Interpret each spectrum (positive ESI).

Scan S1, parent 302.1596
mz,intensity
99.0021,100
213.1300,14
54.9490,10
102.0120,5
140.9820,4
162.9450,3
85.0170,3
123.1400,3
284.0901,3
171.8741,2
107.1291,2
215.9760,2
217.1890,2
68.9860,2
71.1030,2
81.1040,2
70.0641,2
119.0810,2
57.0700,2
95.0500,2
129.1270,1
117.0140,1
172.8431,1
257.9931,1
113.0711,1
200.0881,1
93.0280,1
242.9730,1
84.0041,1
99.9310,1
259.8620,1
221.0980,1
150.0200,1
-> Composition C14H24NO6+; not identified further. This scan alone may not settle the call. Much of the strong signal is not assigned to this ion. RT 57.0 min.

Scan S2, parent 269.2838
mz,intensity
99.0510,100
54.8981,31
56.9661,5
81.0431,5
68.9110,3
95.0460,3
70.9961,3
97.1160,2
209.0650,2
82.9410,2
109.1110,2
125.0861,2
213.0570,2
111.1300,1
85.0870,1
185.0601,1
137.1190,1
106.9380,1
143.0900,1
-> Best ion formula, uncertain: C18H37O+. This scan alone may not settle the call. Much of the strong signal is not assigned to this ion. RT 57.0 min.

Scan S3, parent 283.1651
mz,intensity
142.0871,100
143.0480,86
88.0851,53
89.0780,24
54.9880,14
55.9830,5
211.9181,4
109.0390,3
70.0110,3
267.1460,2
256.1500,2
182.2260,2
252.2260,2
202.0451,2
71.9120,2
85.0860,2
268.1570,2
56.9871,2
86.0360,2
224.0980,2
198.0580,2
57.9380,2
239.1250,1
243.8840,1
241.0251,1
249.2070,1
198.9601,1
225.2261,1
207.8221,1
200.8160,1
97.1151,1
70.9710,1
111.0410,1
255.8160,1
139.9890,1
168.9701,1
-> Best ion formula, uncertain: C14H23N2O4+. This scan alone may not settle the call. RT 57.0 min.

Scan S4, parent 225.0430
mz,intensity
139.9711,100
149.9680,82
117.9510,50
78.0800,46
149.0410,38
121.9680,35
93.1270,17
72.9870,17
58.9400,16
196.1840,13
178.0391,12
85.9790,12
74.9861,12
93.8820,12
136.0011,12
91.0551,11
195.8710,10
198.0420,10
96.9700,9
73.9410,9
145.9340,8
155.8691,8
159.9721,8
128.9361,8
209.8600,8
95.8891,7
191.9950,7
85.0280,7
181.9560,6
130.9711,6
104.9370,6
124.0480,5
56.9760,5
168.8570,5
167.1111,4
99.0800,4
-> Likely inorganic or metal-containing ion. (p = 0.65). RT 57.0 min.

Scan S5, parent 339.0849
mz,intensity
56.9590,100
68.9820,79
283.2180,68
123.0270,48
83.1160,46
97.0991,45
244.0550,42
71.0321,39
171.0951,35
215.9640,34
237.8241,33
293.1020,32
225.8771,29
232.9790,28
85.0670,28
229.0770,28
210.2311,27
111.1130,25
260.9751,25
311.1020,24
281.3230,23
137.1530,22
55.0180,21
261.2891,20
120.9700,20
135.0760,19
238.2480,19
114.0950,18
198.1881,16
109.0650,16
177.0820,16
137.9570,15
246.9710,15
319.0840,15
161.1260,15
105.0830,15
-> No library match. Formula: undetermined. RT 57.0 min.

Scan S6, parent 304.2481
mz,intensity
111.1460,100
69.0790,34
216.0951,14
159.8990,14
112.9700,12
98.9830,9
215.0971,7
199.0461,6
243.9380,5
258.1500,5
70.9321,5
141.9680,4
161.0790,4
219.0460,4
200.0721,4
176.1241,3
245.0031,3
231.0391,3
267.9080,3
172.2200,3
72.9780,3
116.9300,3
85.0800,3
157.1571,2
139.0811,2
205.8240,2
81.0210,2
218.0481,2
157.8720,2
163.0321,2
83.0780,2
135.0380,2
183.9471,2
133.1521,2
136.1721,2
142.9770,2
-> Composition C16H34NO4+; not identified further. This scan alone may not settle the call. Much of the strong signal is not assigned to this ion. RT 57.0 min.

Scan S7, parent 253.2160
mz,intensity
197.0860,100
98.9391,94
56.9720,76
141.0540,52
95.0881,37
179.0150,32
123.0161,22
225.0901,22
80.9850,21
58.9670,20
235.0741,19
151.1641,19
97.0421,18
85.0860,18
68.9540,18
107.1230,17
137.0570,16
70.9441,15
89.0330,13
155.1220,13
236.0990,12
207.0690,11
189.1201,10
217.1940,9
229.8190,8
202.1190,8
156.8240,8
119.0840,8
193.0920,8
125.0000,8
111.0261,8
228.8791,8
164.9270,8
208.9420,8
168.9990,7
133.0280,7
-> Best ion formula, uncertain: C16H29O2+. Much of the strong signal is not assigned to this ion. RT 57.0 min.

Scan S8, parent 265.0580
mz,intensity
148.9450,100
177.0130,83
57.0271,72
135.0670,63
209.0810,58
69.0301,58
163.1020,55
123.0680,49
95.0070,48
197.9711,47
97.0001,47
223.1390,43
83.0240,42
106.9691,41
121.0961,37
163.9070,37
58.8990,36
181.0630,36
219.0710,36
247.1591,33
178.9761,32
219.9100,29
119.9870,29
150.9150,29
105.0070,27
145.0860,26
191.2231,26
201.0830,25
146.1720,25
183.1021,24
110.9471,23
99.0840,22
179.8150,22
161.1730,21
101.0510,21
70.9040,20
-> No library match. Formula: undetermined. RT 57.0 min.

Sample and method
Source: Homo sapiens
Acquired on: Orbitrap Eclipse
Study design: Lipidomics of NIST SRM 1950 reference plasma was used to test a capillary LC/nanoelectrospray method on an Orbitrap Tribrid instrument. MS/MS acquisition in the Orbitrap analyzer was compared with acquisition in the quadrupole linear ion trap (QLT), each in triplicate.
Sample metadata: method: MS/MS in quadrupole linear ion trap; material: plasma (NIST SRM 1950 reference material)
Title: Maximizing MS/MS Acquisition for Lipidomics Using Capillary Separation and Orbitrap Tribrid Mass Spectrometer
